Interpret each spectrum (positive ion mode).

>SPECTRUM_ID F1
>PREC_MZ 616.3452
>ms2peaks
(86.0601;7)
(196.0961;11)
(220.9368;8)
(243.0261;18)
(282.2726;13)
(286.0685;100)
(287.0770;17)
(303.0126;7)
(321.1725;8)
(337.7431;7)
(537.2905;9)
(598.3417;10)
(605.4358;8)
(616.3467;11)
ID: By mass alone: 86.0601 C4H8NO+. tR 11.5 min.

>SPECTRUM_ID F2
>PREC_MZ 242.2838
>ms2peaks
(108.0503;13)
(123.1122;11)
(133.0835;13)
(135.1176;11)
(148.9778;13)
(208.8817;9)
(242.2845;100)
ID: Best ion formula, uncertain: C16H36N+. tR 11.6 min.

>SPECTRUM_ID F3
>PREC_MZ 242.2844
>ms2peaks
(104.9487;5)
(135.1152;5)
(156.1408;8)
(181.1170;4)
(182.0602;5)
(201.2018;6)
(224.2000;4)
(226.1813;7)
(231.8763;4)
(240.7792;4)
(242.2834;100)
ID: Best ion formula, uncertain: C16H36N+. tR 11.7 min.

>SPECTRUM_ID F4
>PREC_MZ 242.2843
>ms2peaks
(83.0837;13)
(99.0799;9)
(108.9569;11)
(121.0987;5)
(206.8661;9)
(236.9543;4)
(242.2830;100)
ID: Best ion formula, uncertain: C16H36N+. tR 11.7 min.

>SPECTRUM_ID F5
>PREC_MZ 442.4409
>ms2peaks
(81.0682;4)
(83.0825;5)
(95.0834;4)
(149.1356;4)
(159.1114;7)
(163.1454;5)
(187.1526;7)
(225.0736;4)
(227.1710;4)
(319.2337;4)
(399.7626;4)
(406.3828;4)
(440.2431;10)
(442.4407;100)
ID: Best ion formula, uncertain: C31H56N+. A better scan would help confirm this. tR 11.7 min.

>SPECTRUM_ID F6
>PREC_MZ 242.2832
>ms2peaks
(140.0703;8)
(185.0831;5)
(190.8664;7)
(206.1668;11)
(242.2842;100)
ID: Best ion formula, uncertain: C16H36N+. tR 11.7 min.

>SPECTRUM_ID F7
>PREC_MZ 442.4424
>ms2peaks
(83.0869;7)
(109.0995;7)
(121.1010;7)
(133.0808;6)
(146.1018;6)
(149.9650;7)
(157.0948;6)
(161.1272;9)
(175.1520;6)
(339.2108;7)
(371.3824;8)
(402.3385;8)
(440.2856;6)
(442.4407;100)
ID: Best ion formula, uncertain: C31H56N+. A better scan would help confirm this. tR 11.8 min.

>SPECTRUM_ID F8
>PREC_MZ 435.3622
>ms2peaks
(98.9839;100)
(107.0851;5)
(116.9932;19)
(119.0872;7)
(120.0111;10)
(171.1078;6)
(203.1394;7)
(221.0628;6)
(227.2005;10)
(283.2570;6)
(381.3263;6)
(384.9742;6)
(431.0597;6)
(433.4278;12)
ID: By mass alone: 107.0851 C8H11+. tR 11.8 min.

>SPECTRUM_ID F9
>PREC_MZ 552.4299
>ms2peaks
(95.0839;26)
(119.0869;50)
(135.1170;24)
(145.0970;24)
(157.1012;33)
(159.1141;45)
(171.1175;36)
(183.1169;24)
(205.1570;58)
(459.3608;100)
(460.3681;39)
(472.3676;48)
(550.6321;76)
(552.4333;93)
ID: By mass alone: 157.1012 C12H13+, 135.1170 C10H15+. tR 11.9 min.

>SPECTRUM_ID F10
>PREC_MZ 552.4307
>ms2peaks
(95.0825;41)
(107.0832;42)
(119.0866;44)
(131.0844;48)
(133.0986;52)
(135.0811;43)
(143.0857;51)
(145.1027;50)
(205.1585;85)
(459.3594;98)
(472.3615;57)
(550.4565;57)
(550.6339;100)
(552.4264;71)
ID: By mass alone: 143.0857 C11H11+, 131.0844 C10H11+. tR 11.9 min.

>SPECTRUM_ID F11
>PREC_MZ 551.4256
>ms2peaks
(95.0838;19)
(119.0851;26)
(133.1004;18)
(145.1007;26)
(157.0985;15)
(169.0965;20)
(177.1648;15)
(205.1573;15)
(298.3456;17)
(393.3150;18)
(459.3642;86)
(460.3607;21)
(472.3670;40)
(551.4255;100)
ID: Mass differences fit C3H9NO2 to 460.3607. By mass alone: 169.0965 C8H13N2O2+, 145.1007 C11H13+, 133.1004 C10H13+, 119.0851 C9H11+. tR 11.9 min.

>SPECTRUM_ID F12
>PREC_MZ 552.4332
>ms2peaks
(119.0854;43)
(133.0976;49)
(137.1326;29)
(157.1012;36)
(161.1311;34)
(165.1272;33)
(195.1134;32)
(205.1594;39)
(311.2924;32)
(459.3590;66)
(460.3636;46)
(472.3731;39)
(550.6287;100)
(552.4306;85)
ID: By mass alone: 165.1272 C11H17O+, 161.1311 C12H17+, 157.1012 C12H13+, 137.1326 C10H17+, 119.0854 C9H11+. tR 11.9 min.

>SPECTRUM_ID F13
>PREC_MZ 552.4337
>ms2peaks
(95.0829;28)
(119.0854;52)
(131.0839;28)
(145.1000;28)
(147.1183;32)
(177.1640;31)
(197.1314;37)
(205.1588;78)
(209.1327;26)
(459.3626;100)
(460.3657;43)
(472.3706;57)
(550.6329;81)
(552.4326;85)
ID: By mass alone: 145.1000 C11H13+, 119.0854 C9H11+. tR 12.0 min.

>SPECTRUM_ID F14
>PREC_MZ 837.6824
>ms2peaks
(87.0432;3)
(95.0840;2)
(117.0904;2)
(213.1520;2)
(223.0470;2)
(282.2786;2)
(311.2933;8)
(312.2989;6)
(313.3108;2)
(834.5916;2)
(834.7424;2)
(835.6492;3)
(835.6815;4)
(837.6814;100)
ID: By mass alone: 117.0904 C6H13O2+, 87.0432 C4H7O2+. tR 12.0 min.

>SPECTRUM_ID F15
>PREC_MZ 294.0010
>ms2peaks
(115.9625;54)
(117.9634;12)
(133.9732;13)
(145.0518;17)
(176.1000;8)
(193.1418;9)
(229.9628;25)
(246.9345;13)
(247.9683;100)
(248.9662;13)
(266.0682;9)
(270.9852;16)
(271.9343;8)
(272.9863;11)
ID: Likely inorganic or metal-containing ion. tR 12.7 min.

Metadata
Organism or sample type: Homo sapiens
MS platform: maXis
Extract: 90% ethanol-water
Material: feces (swab extract)
Data set: AMG Veg 500 09222016
Repository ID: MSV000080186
